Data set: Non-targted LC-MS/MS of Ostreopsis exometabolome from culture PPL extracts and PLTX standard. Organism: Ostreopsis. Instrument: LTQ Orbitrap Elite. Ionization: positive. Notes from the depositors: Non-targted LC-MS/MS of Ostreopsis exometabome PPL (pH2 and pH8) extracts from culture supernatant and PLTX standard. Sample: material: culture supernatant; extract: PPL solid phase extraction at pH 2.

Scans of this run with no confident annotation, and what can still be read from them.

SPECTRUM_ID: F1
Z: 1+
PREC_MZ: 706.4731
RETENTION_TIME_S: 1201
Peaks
59.049 = 12% [C3H7O+]
71.085 = 10% [C5H11+]
85.101 = 8% [C6H13+]
87.044 = 6% [C4H7O2+]
89.060 = 5% [C4H9O2+]
117.054 = 100% [C5H9O3+]
121.065 = 10% [C8H9O+]
147.081 = 7% [C10H11O+]
247.205 = 29% [C17H27O+]
291.232 = 12% [C19H31O2+]
END
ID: [M+NH4]+ of C36H64O12; best candidate, uncertain: CCCCCCCCCc1ccc(OCCOCCOCCOCCOCCOCCOCCOCCOCCOCC(=O)OC)cc1. Class: Phenol ethers.
Structure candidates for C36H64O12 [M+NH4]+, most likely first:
- CCCCCCCCCc1ccc(OCCOCCOCCOCCOCCOCCOCCOCCOCCOCC(=O)OC)cc1: 63%
- CCCCCCCCCc1ccc(OCCOCCOCCOCCOCCOCCOCCOCCOCCOCCC(=O)O)cc1: 6%
- something else: 31%

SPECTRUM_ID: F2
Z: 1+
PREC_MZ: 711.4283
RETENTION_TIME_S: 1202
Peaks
155.030 = 1% [C5H8NaO4+]
199.057 = 3% [C7H12NaO5+]
199.094 = 2% [C8H16NaO4+]
243.084 = 2% [C9H16NaO6+]
271.113 = 2%
271.150 = 2% [C12H24NaO5+]
359.169 = 2% [C17H27O8+]
447.218 = 2% [C19H36NaO10+]
625.319 = 5% [C30H50NaO12+]
711.428 = 100% [C36H64NaO12+ (precursor)]
END
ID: Best ion formula, uncertain: C36H64NaO12+.

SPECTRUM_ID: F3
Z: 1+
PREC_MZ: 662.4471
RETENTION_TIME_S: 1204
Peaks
59.049 = 10% [C3H7O+]
71.085 = 9% [C5H11+]
85.101 = 8% [C6H13+]
87.044 = 6% [C4H7O2+]
117.054 = 100% [C5H9O3+]
121.065 = 9% [C8H9O+]
147.080 = 8% [C10H11O+]
161.081 = 5% [C7H13O4+]
247.206 = 26% [C17H27O+]
291.232 = 10% [C19H31O2+]
END
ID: [M+NH4]+ of C34H60O11; a weak lead is CCCCCCCCCc1ccc(OCCOCCOCCOCCOCCOCCOCCOCCOCC(=O)OC)cc1 or something close to it.
Structure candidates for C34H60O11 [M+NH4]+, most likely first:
- CCCCCCCCCc1ccc(OCCOCCOCCOCCOCCOCCOCCOCCOCC(=O)OC)cc1: 40%
- CCCCCCCCCc1ccc(OCCOCCOCCOCCOCCOCCOCCOCCOCCC(=O)O)cc1: 5%
- CCC(C)(C)CC(C)(C)c1ccc(OCCOCCOCCOCCOCCOCCOCCOCCOCC(=O)OC)cc1 (in silico): 3%
- something else: 52%

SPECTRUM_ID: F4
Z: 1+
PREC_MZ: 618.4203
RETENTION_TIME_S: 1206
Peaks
59.050 = 8% [C3H7O+]
71.085 = 9% [C5H11+]
85.101 = 7% [C6H13+]
87.044 = 6% [C4H7O2+]
89.060 = 5% [C4H9O2+]
117.054 = 100% [C5H9O3+]
121.064 = 8% [C8H9O+]
147.080 = 7% [C10H11O+]
247.205 = 26% [C17H27O+]
291.231 = 14% [C19H31O2+]
END
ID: [M+NH4]+ of C32H56O10; a weak lead is CCCCCCCCCc1ccc(OCCOCCOCCOCCOCCOCCOCCOCC(=O)OC)cc1 or something close to it. Class: Phenol ethers.
Structure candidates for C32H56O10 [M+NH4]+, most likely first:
- CCCCCCCCCc1ccc(OCCOCCOCCOCCOCCOCCOCCOCC(=O)OC)cc1: 35%
- CCCCCCCCCc1ccc(OCCOCCOCCOCCOCCOCCOCCOCCC(=O)O)cc1: 7%
- something else: 58%

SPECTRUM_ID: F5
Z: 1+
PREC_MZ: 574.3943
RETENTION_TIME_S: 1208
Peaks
59.049 = 9% [C3H7O+]
71.085 = 10% [C5H11+]
85.101 = 9% [C6H13+]
87.044 = 6% [C4H7O2+]
117.054 = 100% [C5H9O3+]
121.064 = 10% [C8H9O+]
147.080 = 6% [C10H11O+]
165.091 = 6% [C10H13O2+]
247.205 = 27% [C17H27O+]
291.231 = 13% [C19H31O2+]
END
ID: [M+NH4]+ of C30H52O9; a weak lead is CCCCCCCCCc1ccc(OCCOCCOCCOCCOCCOCCOCC(=O)OC)cc1 or something close to it. Class: Phenol ethers.
Structure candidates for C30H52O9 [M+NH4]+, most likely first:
- CCCCCCCCCc1ccc(OCCOCCOCCOCCOCCOCCOCC(=O)OC)cc1: 41%
- CCCCCCCCCc1ccc(OCCOCCOCCOCCOCCOCCOCCC(=O)O)cc1: 19%
- something else: 40%

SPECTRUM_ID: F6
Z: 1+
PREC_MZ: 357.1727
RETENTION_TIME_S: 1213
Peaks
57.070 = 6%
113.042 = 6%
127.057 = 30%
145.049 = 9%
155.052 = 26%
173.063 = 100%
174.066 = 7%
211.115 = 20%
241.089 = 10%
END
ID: Neutral losses: C6H10O4 to 211.115. By mass alone: 145.049 C6H9O4+, 57.070 C4H9+. Ranked ion formulas (unconfirmed): C18H29O5S+ (score 0.41, explains 84%).

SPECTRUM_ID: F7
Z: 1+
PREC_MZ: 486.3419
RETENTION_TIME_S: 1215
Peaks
59.049 = 8% [C3H7O+]
71.085 = 12% [C5H11+]
85.101 = 10% [C6H13+]
117.054 = 100% [C5H9O3+]
118.058 = 5%
121.065 = 16% [C8H9O+]
135.080 = 5% [C9H11O+]
165.091 = 7% [C10H13O2+]
247.205 = 18% [C17H27O+]
291.231 = 7% [C19H31O2+]
END
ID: [M+NH4]+ of C26H44O7; a weak lead is CCCCCCCCCc1ccc(OCCOCCOCCOCCOCC(=O)OC)cc1 or something close to it.

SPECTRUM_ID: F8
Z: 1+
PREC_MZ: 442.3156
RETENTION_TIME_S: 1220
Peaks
59.049 = 9% [C3H7O+]
71.085 = 12% [C5H11+]
85.101 = 9% [C6H13+]
87.044 = 9% [C4H7O2+]
117.054 = 100% [C5H9O3+]
121.064 = 15% [C8H9O+]
135.080 = 5% [C9H11O+]
165.091 = 9% [C10H13O2+]
247.205 = 12% [C17H27O+]
291.231 = 5% [C19H31O2+]
END
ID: [M+NH4]+ of C24H40O6; a weak lead is CCCCCCCCCc1ccc(OCCOCCOCCOCC(=O)OC)cc1 or something close to it. Class: Phenol ethers.
Structure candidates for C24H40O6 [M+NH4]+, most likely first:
- CCCCCCCCCc1ccc(OCCOCCOCCOCC(=O)OC)cc1: 43%
- CCCCCCC(C)(C)c1ccc(OCCOCCOCCOCC(=O)OC)cc1 (in silico): 4%
- something else: 53%

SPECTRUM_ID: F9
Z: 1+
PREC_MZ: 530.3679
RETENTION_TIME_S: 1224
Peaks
59.049 = 7% [C3H7O+]
71.085 = 6% [C5H11+]
117.054 = 100% [C5H9O3+]
121.065 = 26% [C8H9O+]
135.080 = 13% [C9H11O+]
147.080 = 8% [C10H11O+]
149.096 = 11% [C10H13O+]
163.112 = 8% [C11H15O+]
165.091 = 11% [C10H13O2+]
291.231 = 5% [C19H31O2+]
END
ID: [M+NH4]+ of C28H48O8; a weak lead is CCCCCCCCCc1ccc(OCCOCCOCCOCCOCCOCC(=O)OC)cc1 or something close to it.
Structure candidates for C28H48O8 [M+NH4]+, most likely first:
- CCCCCCCCCc1ccc(OCCOCCOCCOCCOCCOCC(=O)OC)cc1: 27%
- CCCCCCC(C)(C)c1ccc(OCCOCCOCCOCCOCCOCC(=O)OC)cc1 (in silico): 9%
- something else: 64%

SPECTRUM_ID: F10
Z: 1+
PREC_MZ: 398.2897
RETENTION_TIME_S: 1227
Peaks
59.049 = 7% [C3H7O+]
71.085 = 18% [C5H11+]
85.101 = 14% [C6H13+]
117.054 = 100% [C5H9O3+]
118.058 = 5%
121.065 = 9% [C8H9O+]
133.065 = 9% [C9H9O+]
135.080 = 5% [C9H11O+]
149.096 = 14% [C10H13O+]
177.091 = 7% [C11H13O2+]
END
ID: [M+NH4]+ of C22H36O5; a weak lead is methyl 2-[2-[2-(4-nonylphenoxy)ethoxy]ethoxy]acetate, CCCCCCCCCc1ccc(OCCOCCOCC(=O)OC)cc1 or something close to it.

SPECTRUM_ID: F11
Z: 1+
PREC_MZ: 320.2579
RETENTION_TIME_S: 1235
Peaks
95.085 = 9% [C7H11+]
113.096 = 11% [C7H13O+]
149.132 = 8% [C11H17+]
173.132 = 5% [C13H17+]
175.148 = 8% [C13H19+]
269.226 = 16%
287.237 = 37%
288.240 = 7%
302.248 = 9% [C20H32NO+]
320.258 = 100% [C20H34NO2+ (precursor)]
END
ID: C20H34NO2+; most likely C20H33NO2 as [M+H]+. No structure assigned.

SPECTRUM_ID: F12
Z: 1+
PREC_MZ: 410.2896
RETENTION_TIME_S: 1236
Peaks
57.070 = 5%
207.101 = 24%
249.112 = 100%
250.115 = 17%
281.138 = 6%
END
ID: Ranked ion formulas (unconfirmed): C23H40NO5+ (score 0.36, explains 43%).

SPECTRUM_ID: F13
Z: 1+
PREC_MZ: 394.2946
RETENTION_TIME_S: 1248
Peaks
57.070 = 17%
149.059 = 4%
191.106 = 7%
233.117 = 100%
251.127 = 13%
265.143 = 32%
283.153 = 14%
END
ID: By mass alone: 57.070 C4H9+. Ranked ion formulas (unconfirmed): C23H40NO4+ (score 0.44, explains 55%).

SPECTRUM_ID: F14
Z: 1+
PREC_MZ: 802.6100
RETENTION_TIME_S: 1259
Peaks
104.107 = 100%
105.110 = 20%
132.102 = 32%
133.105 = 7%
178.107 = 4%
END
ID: Best ion formula, uncertain: C48H82NO8+.

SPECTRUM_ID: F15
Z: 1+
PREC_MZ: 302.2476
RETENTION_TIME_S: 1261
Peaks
133.101 = 14% [C10H13+]
145.101 = 52% [C11H13+]
147.117 = 19% [C11H15+]
149.132 = 11% [C11H17+]
159.117 = 11% [C12H15+]
161.132 = 16% [C12H17+]
213.164 = 12% [C16H21+]
269.226 = 56%
274.216 = 19% [C18H28NO+]
302.248 = 100% [C20H32NO+ (precursor)]
END
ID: The ion is C20H32NO+.
